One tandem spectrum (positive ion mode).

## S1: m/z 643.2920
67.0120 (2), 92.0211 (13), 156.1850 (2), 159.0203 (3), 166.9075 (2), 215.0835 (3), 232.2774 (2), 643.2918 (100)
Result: The ion is C33H50NaO7P2+. This ion alone may not settle the call. Elutes at 424 s.

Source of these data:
Sample origin: Homo sapiens
Acquired on: Q-Exactive MS
Study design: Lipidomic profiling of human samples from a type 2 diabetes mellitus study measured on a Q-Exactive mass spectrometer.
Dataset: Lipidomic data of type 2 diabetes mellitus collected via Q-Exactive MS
Tags: metabolomics
